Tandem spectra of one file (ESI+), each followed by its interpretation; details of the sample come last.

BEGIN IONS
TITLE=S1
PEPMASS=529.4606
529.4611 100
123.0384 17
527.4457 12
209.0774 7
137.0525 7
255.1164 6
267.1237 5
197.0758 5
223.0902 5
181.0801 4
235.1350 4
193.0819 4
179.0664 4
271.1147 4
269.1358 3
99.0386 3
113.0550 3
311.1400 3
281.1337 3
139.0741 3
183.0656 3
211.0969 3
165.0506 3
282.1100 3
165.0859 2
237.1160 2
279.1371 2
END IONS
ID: Ion formula probably C33H62NaO3+. Another ion of the same compound would help confirm this. Retention time: 721 s.

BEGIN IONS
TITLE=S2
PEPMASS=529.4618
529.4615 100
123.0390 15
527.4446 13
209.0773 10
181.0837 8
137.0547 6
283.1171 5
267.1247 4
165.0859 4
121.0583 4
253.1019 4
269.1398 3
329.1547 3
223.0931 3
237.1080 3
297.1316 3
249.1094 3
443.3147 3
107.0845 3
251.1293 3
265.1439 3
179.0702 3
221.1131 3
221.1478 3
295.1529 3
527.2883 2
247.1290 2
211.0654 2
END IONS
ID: Ion formula probably C33H62NaO3+. Another ion of the same compound would help confirm this. Retention time: 722 s.

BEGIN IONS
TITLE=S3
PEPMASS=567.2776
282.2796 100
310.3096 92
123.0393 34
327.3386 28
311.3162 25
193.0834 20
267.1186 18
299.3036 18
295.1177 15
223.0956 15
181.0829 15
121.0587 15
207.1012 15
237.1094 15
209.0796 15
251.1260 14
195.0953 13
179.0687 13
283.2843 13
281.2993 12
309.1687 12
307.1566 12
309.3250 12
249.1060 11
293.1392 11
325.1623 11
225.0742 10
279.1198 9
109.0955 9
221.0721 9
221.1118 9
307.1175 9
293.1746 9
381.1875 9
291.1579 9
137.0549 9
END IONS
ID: Ion formula probably C29H43O11+. The call may need more than this one scan. Much of the strong signal is not assigned to this ion. Retention time: 727 s.

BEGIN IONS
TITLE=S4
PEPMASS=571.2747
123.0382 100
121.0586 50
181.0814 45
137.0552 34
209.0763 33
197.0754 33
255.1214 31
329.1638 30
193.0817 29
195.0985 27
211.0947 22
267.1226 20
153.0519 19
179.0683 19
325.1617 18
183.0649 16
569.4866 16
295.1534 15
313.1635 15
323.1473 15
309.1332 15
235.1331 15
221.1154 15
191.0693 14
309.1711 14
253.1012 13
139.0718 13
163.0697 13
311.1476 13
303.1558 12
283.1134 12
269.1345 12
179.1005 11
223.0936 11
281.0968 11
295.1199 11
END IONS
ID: Ion formula probably C34H39N2O6+. The call may need more than this one scan. Retention time: 769 s.
Peak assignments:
- 329.1638 = C22H21N2O+
- 325.1617 = C17H25O6+
- 323.1473 = C17H23O6+
- 313.1635 = C16H25O6+
- 311.1476 = C16H23O6+
- 309.1332 = C16H21O6+
- 295.1534 = C16H23O5+
- 283.1134 = C21H15O+
- 281.0968 = C21H13O+
- 267.1226 = C14H19O5+
- 255.1214 = C13H19O5+
- 253.1012 = C20H13+
- 235.1331 = C14H19O3+
- 223.0936 = C7H15N2O6+
- 221.1154 = C13H17O3+
- 211.0947 = C11H15O4+
- 209.0763 = C6H13N2O6+
- 197.0754 = C5H13N2O6+
- 195.0985 = C6H15N2O5+
- 193.0817 = C6H13N2O5+
- 191.0693 = C11H11O3+
- 183.0649 = C9H11O4+
- 181.0814 = C5H13N2O5+
- 179.1005 = C6H15N2O4+
- 179.0683 = C10H11O3+
- 163.0697 = C5H11N2O4+
- 139.0718 = C3H11N2O4+
- 137.0552 = C3H9N2O4+
- 123.0382 = C2H7N2O4+
Ranked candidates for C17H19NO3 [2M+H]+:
- 0.30 Piperine, O=C(C=CC=Cc1ccc2c(c1)OCO2)N1CCCCC1
- 0.70 something else

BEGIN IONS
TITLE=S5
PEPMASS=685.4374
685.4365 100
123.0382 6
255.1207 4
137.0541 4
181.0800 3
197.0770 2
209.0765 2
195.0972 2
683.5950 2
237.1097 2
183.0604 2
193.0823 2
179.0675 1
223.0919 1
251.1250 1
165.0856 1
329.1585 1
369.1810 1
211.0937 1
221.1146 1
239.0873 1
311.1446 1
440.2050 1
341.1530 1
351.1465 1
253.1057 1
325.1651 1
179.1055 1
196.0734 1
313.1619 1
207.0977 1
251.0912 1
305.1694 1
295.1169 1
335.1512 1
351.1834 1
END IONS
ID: Composition C42H63NaO4P+; not identified further. Another ion of the same compound would help confirm this. Retention time: 823 s.

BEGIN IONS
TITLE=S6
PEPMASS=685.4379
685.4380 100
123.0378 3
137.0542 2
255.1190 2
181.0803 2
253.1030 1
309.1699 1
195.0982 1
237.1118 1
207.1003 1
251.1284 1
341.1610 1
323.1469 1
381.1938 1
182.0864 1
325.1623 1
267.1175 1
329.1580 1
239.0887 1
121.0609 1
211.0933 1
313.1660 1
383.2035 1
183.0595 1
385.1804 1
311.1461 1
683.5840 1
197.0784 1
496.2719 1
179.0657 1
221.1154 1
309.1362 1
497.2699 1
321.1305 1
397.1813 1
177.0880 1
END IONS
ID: Composition C42H63NaO4P+; not identified further. Another ion of the same compound would help confirm this. Retention time: 824 s.

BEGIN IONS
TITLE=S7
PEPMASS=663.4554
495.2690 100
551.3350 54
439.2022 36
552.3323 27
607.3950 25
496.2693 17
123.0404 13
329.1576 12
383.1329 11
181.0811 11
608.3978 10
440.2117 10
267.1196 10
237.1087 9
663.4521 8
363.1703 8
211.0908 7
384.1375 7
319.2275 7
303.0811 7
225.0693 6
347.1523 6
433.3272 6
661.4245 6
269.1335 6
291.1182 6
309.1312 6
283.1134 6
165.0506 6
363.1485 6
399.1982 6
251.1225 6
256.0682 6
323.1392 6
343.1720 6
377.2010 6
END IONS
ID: Likely Tris(2,4-di-tert-butylphenyl)phosphate, CC(C)(C)c1ccc(OP(=O)(Oc2ccc(C(C)(C)C)cc2C(C)(C)C)Oc2ccc(C(C)(C)C)cc2C(C)(C)C)c(C(C)(C)C)c1 or a close isomer (C42H63O4P, [M+H]+). This scan alone may not settle the call. Retention time: 825 s.
Peak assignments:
- 663.4521 = precursor
- 607.3950 = C38H56O4P+
- 495.2690 = C30H40O4P+
- 439.2022 = C26H32O4P+
- 291.1182 = C23H15+
- 283.1134 = C21H15O+
- 269.1335 = C21H17+
Ranked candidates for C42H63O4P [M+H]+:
- 0.42 Tris(2,4-di-tert-butylphenyl)phosphate, CC(C)(C)c1ccc(OP(=O)(Oc2ccc(C(C)(C)C)cc2C(C)(C)C)Oc2ccc(C(C)(C)C)cc2C(C)(C)C)c(C(C)(C)C)c1
- 0.04 tris(2,5-ditert-butylphenyl) phosphate, CC(C)(C)c1ccc(C(C)(C)C)c(OP(=O)(Oc2cc(C(C)(C)C)ccc2C(C)(C)C)Oc2cc(C(C)(C)C)ccc2C(C)(C)C)c1
- 0.03 tris(2,6-ditert-butylphenyl) phosphate, CC(C)(C)c1cccc(C(C)(C)C)c1OP(=O)(Oc1c(C(C)(C)C)cccc1C(C)(C)C)Oc1c(C(C)(C)C)cccc1C(C)(C)C
- 0.51 something else

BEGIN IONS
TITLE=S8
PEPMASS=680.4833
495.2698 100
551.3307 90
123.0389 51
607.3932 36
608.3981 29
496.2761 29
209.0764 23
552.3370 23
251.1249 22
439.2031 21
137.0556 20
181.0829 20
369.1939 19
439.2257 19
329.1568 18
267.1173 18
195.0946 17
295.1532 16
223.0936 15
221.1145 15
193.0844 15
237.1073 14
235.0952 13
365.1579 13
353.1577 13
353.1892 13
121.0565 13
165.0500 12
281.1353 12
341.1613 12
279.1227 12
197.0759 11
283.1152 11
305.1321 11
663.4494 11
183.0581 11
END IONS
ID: Ion formula probably C42H67NO4P+. This scan alone may not settle the call. Retention time: 825 s.

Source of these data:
Source: Homo sapiens
Mass spectrometer: maXis
This injection: a blank or control run
Study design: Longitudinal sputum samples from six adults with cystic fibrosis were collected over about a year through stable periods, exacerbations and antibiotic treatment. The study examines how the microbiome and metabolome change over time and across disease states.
Extract: ethyl acetate and methanol
Material: sputum
Clinical group: cystic fibrosis
Method: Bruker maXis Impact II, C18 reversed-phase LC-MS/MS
Data set: Longitudinal CF Sputum Samples
Tags: Cystic Fibrosis
MassIVE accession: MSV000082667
